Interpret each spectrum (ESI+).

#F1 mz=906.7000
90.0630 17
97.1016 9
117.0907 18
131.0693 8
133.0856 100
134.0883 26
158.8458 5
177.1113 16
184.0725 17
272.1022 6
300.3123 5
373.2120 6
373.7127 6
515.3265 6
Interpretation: Fragments with one fitting formula: 117.0907 C6H13O2+, 97.1016 C7H13+. Formula: undetermined. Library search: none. Retention 32.0 min.

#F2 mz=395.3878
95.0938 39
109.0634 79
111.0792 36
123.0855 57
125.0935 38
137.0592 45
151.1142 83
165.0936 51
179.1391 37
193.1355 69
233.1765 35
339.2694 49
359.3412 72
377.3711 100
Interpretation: The ion is C26H51O2+. This scan alone may not settle the call. Some main peaks are unassigned, so the spectrum may be mixed. Retention 32.2 min.

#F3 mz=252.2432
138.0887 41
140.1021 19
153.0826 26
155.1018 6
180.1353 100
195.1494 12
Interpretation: The ion is C15H30N3+. This scan alone may not settle the call. Some main peaks are unassigned, so the spectrum may be mixed. Retention 31.5 min.

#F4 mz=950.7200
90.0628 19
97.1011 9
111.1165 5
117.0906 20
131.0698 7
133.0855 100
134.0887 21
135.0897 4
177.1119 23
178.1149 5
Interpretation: Ion formula probably C48H102NO16+. What was isolated is the M+2 isotope of that ion. Retention 31.5 min.

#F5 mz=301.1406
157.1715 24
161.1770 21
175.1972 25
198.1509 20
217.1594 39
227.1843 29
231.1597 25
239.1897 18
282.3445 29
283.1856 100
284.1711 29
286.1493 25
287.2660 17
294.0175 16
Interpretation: Ion formula probably C16H22NaO4+. Retention 31.6 min.

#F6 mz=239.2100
98.0963 5 C6H12N+ loss of C8H15NO
124.1118 8 C8H14N+ loss of C6H13NO
125.0958 4 C8H13O+ loss of C6H14N2
126.1275 2 C8H16N+ loss of C6H11NO
127.1307 2
138.1274 7 C9H16N+ loss of C5H11NO
139.1114 6 C9H15O+ loss of C5H12N2
164.1431 7 C11H18N+ loss of C3H9NO
178.1586 3 C12H20N+ loss of C2H7NO
182.1536 39 C11H20NO+ loss of C3H7N
196.1691 12 C12H22NO+ loss of C2H5N
221.2009 10 C14H25N2+ loss of H2O
222.1847 14 C14H24NO+ loss of NH3
239.2113 100 C14H27N2O+ precursor
Interpretation: Likely formula C14H26N2O ([M+H]+, ion C14H27N2O+). Retention 32.7 min.

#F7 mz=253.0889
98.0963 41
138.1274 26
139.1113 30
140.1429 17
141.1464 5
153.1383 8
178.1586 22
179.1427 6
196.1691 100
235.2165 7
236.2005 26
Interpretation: Formula: undetermined. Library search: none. Retention 32.7 min.

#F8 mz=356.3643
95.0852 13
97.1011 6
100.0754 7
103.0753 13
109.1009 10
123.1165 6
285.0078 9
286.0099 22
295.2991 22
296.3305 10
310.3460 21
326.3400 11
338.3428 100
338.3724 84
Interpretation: Fragments with one fitting formula: 123.1165 C9H15+, 109.1009 C8H13+, 103.0753 C5H11O2+, 100.0754 C5H10NO+, 97.1011 C7H13+, 95.0852 C7H11+. Formula: undetermined. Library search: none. Retention 32.3 min.

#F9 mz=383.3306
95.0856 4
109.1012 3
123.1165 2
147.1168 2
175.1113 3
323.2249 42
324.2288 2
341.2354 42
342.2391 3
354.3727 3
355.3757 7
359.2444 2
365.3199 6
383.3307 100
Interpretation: Losses from the precursor: H2O to 365.3199. Fragments with one fitting formula: 123.1165 C9H15+, 109.1012 C8H13+, 95.0856 C7H11+. Formula: undetermined. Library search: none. Retention 33.2 min.

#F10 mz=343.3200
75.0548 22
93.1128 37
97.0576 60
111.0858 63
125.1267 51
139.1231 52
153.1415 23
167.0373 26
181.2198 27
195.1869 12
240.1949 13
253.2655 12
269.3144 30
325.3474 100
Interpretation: Ion formula probably C21H43O3+. This scan alone may not settle the call. Some main peaks are unassigned, so the spectrum may be mixed. Retention 31.2 min.

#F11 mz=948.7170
97.1011 11 C7H13+
111.1166 7 C8H15+
117.0908 18 C6H13O2+
131.0701 7 C6H11O3+
133.0856 100 C6H13O3+
175.0966 4 C8H15O4+
177.1118 25 C8H17O4+
Interpretation: [M+NH4]+ of C48H98O16; a weak lead is CCCCCCCCCCCCCCCCCCOCCOCCOCCOCCOCCOCCOCCOCCOCCOCCOCCOCCOCCOCCOCCO or something close to it. Likely class: Organooxygen compounds. Retention 31.3 min.
Possible structures for C48H98O16 [M+NH4]+ (probability): CCCCCCCCCCCCCCCCCCOCCOCCOCCOCCOCCOCCOCCOCCOCCOCCOCCOCCOCCOCCOCCO (0.62); not listed (0.38)

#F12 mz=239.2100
98.0964 11 C6H12N+ loss of C8H15NO
124.1118 13 C8H14N+ loss of C6H13NO
125.0959 11 C8H13O+ loss of C6H14N2
127.1306 3
138.1274 10 C9H16N+ loss of C5H11NO
139.1115 14 C9H15O+ loss of C5H12N2
164.1432 12 C11H18N+ loss of C3H9NO
165.1272 3 C11H17O+ loss of C3H10N2
178.1587 5 C12H20N+ loss of C2H7NO
182.1536 63 C11H20NO+ loss of C3H7N
196.1692 21 C12H22NO+ loss of C2H5N
221.2009 11 C14H25N2+ loss of H2O
222.1848 23 C14H24NO+ loss of NH3
239.2113 100 C14H27N2O+ precursor
Interpretation: Likely formula C14H26N2O ([M+H]+, ion C14H27N2O+). Retention 31.3 min.

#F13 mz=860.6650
97.1011 10 C7H13+
111.1166 7 C8H15+
117.0909 16 C6H13O2+
131.0699 5 C6H11O3+
133.0856 100 C6H13O3+
177.1118 25 C8H17O4+
Interpretation: [M+NH4]+ of C44H90O14; a weak lead is CCCCCCCCCCCCCCCCCCOCCOCCOCCOCCOCCOCCOCCOCCOCCOCCOCCOCCOCCO or something close to it. Retention 32.3 min.
Possible structures for C44H90O14 [M+NH4]+ (probability): CCCCCCCCCCCCCCCCCCOCCOCCOCCOCCOCCOCCOCCOCCOCCOCCOCCOCCOCCO (0.54); not listed (0.46)

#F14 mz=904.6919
97.1010 9 C7H13+
111.1166 7 C8H15+
117.0908 18 C6H13O2+
131.0699 7 C6H11O3+
133.0855 100 C6H13O3+
177.1117 23 C8H17O4+
Interpretation: [M+NH4]+ of C46H94O15; a weak lead is CCCCCCCCCCCCCCCCCCOCCOCCOCCOCCOCCOCCOCCOCCOCCOCCOCCOCCOCCOCCO or something close to it. Retention 31.8 min.
Possible structures for C46H94O15 [M+NH4]+ (probability): CCCCCCCCCCCCCCCCCCOCCOCCOCCOCCOCCOCCOCCOCCOCCOCCOCCOCCOCCOCCO (0.36); not listed (0.64)

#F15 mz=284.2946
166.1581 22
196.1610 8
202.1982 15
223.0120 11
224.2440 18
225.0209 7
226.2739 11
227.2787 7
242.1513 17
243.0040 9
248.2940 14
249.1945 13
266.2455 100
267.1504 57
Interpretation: Ion formula probably C18H38NO+. Retention 31.9 min.

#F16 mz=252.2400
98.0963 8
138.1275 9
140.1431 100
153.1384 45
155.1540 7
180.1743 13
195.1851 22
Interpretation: Formula: undetermined. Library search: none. Retention 33.1 min.

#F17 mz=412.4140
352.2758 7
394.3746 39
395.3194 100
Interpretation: Ion formula probably C26H54NO2+. Some main peaks are unassigned, so the spectrum may be mixed. Retention 31.3 min.

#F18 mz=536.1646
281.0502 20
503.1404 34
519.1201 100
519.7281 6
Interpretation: Likely siloxane background ion. This scan alone may not settle the call. Retention 31.3 min.

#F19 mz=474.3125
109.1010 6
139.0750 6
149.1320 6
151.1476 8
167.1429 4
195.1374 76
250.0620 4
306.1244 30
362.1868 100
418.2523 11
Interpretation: Fragments with one fitting formula: 151.1476 C11H19+, 149.1320 C11H17+, 109.1010 C8H13+. Ranked ion formulas (unconfirmed): C28H45NO3P+ (87% of fragment height). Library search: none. Retention 31.8 min.

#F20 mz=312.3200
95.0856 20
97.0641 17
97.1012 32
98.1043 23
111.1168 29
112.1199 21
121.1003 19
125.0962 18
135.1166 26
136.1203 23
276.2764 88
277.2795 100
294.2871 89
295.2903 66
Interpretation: Fragments with one fitting formula: 111.1168 C8H15+, 97.1012 C7H13+, 95.0856 C7H11+. Formula: undetermined. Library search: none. Retention 32.1 min.

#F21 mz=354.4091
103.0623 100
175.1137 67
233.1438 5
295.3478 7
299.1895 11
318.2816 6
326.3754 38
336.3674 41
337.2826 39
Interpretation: Ion formula probably C24H52N+. Some main peaks are unassigned, so the spectrum may be mixed. Retention 33.3 min.

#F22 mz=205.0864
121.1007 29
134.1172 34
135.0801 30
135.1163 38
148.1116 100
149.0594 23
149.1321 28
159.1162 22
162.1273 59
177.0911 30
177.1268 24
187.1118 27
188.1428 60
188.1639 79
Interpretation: Ion formula probably C12H13O3+. The call may need more than this one scan. Retention 31.1 min.

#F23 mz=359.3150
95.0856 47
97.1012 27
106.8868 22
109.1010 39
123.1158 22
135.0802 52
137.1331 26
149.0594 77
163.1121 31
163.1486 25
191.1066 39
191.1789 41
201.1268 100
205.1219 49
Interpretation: Ion formula probably C21H43O4+. Retention 32.5 min.

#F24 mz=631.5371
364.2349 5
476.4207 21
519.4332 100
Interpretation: Likely inorganic or metal-containing ion. This scan alone may not settle the call. Retention 33.1 min.

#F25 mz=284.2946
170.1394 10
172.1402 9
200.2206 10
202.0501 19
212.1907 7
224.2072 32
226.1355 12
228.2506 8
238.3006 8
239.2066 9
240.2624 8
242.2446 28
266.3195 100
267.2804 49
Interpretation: Ion formula probably C18H38NO+. Retention 32.9 min.

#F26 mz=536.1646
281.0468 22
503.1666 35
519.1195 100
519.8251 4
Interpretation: Likely siloxane background ion. This scan alone may not settle the call. Retention 33.2 min.

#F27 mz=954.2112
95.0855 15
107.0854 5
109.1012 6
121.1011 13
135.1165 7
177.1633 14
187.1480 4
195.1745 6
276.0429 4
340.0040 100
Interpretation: Fragments with one fitting formula: 135.1165 C10H15+, 121.1011 C9H13+, 109.1012 C8H13+, 107.0854 C8H11+, 95.0855 C7H11+. Formula: undetermined. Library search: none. Retention 31.4 min.

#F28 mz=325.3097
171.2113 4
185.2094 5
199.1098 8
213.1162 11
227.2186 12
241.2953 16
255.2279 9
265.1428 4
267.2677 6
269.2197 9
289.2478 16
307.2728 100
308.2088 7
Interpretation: The ion is C21H41O2+. This scan alone may not settle the call. Some main peaks are unassigned, so the spectrum may be mixed. Retention 32.4 min.

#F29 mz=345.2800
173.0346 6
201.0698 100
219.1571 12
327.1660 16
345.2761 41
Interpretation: The ion is C23H37O2+. This scan alone may not settle the call. Some main peaks are unassigned, so the spectrum may be mixed. Retention 31.5 min.

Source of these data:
Sample origin: Homo sapiens
Mass spectrometer: LTQ Orbitrap Velos
Preparation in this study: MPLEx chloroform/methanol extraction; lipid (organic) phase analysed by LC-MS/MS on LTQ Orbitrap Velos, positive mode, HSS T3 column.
Run details: time: 0 h; method: lipidomics, positive mode, LTQ Orbitrap Velos, HSS T3 column; extract: MPLEx chloroform/methanol, organic phase; treatment: icMERS-CoV infection; material: primary human airway epithelial cells
Dataset: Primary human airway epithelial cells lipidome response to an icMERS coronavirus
